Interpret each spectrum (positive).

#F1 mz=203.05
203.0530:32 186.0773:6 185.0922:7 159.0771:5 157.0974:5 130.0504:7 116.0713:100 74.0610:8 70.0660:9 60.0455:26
Low-mass fragments fit 130.0504 C5H8NO3+, 116.0713 C5H10NO2+, 74.0610 C3H8NO+, 70.0660 C4H8N+, 60.0455 C2H6NO+. No confident formula. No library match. RT = 10.5 min

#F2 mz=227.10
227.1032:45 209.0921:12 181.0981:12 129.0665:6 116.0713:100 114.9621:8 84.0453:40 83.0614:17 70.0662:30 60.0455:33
Low-mass fragments fit 129.0665 C5H9N2O2+, 116.0713 C5H10NO2+, 84.0453 C4H6NO+, 83.0614 C4H7N2+, 70.0662 C4H8N+, 60.0455 C2H6NO+. Commonly read as 84.0453 (glutamate or glutamine fragment), 70.0662 (proline immonium), though other structures fit. No confident formula. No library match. RT = 10.5 min

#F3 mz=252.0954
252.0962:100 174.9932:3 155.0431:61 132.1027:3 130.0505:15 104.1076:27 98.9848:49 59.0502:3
Low-mass fragments fit 130.0505 C5H8NO3+, 104.1076 C5H14NO+, 59.0502 C3H7O+. Commonly read as 104.1076 (choline), though other structures fit. No confident formula. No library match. RT = 10.6 min

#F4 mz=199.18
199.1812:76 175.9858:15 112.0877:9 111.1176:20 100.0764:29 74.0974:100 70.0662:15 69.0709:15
Low-mass fragments fit 111.1176 C8H15+, 100.0764 C5H10NO+, 74.0974 C4H12N+, 70.0662 C4H8N+, 69.0709 C5H9+. No confident formula. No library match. RT = 10.7 min

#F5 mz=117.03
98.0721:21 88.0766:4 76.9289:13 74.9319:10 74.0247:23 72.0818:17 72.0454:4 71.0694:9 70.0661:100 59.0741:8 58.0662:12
Low-mass fragments fit 74.0247 C2H4NO2+. No confident formula. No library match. RT = 10.5 min

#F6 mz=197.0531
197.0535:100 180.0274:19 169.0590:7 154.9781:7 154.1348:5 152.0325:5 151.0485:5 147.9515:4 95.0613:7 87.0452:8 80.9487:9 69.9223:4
Low-mass fragments fit 95.0613 C5H7N2+, 87.0452 C4H7O2+. No confident formula. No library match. RT = 10.6 min

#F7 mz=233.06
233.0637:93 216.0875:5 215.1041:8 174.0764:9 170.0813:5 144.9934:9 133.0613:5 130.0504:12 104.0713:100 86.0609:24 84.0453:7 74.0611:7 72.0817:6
Low-mass fragments fit 130.0504 C5H8NO3+, 104.0713 C4H10NO2+, 86.0609 C4H8NO+, 84.0453 C4H6NO+, 74.0611 C3H8NO+, 72.0817 C4H10N+. No confident formula. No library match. RT = 10.5 min

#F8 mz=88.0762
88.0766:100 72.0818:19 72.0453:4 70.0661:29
Low-mass fragments fit 72.0818 C4H10N+, 72.0453 C3H6NO+, 70.0661 C4H8N+. Commonly read as 70.0661 (proline immonium), though other structures fit. No confident formula. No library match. RT = 10.7 min

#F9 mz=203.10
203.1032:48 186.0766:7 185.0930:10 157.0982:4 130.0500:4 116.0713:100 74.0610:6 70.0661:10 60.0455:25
Low-mass fragments fit 74.0610 C3H8NO+, 60.0455 C2H6NO+. No confident formula. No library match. RT = 10.5 min

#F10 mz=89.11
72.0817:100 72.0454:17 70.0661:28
Low-mass fragments fit 72.0817 C4H10N+. No confident formula. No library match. RT = 10.6 min

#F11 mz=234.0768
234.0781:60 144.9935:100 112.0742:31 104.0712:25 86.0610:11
Low-mass fragments fit 86.0610 C4H8NO+. No confident formula. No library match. RT = 10.6 min

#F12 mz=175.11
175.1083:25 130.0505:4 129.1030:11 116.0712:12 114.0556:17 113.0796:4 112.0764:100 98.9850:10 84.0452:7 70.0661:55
Low-mass fragments fit 129.1030 C6H13N2O+, 116.0712 C5H10NO2+, 114.0556 C5H8NO2+, 112.0764 C6H10NO+, 84.0452 C4H6NO+, 70.0661 C4H8N+. Commonly read as 70.0661 (proline immonium), though other structures fit. No confident formula. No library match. RT = 10.7 min

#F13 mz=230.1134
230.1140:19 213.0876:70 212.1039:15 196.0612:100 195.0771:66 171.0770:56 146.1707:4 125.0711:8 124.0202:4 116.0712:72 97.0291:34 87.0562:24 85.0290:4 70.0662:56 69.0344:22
Low-mass fragments fit 171.0770 C7H11N2O3+, 116.0712 C5H10NO2+, 97.0291 C5H5O2+, 87.0562 C3H7N2O+, 70.0662 C4H8N+, 69.0344 C4H5O+. Commonly read as 70.0662 (proline immonium), though other structures fit. No confident formula. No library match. RT = 10.5 min

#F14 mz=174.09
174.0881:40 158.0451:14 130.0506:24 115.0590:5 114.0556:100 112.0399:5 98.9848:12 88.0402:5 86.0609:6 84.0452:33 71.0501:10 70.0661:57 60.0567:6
Low-mass fragments fit 130.0506 C5H8NO3+, 88.0402 C3H6NO2+, 86.0609 C4H8NO+, 84.0452 C4H6NO+, 71.0501 C4H7O+, 70.0661 C4H8N+. Commonly read as 84.0452 (glutamate or glutamine fragment), 70.0661 (proline immonium), though other structures fit. No confident formula. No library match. RT = 10.6 min

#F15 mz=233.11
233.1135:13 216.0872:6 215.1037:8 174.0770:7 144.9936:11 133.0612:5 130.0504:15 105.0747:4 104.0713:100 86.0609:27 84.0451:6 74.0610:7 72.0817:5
Low-mass fragments fit 104.0713 C4H10NO2+, 74.0610 C3H8NO+. No confident formula. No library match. RT = 10.5 min

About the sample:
Instrument: Q Exactive
Preparation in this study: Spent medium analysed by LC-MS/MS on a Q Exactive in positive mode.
Run details: treatment: no bacteria (control); method: Q Exactive, positive mode, LC-MS/MS; run type: medium control; material: spent medium
Dataset: Avena isolates exudates uptake
